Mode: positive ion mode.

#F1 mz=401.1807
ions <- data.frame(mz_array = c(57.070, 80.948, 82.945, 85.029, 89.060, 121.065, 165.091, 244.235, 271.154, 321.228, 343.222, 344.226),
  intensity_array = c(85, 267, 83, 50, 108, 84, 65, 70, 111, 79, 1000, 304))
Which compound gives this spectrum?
Small ions: 165.091 C10H13O2+, 121.065 C8H9O+, 89.060 C4H9O2+, 85.029 C4H5O2+, 57.070 C4H9+. It comes off at 5.5 min.

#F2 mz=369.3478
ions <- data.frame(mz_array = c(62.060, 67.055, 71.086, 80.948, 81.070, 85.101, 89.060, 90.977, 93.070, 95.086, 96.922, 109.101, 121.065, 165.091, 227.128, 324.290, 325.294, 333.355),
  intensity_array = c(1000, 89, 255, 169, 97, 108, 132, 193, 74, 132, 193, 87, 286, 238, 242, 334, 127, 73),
  annotation = c("C2H8NO+", "C5H7+", "C5H11+", NA, "C6H9+", "C6H13+", NA, NA, "C7H9+", "C7H11+", NA, "C8H13+", "C8H9O+", "C10H13O2+", NA, "C20H38NO2+ (loss of C2H7N)", NA, NA))
Best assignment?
Tentative composition C22H45N2O2+. It comes off at 5.9 min.

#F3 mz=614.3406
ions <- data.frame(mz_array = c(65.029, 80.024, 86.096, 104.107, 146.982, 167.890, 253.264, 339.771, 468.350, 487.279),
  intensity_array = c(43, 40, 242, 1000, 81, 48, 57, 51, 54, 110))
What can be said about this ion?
Small ions: 104.107 C5H14NO+, 86.096 C5H12N+. Possible markers: 104.107 (choline), 86.096 (leucine or isoleucine immonium). It comes off at 5.8 min.

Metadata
Source: Mus musculus
MS platform: Q Exactive
Preparation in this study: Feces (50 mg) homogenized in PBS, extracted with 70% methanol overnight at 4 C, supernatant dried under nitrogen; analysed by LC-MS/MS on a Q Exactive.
Material: feces
Title: Mono-Colonized GF Reporter Mice
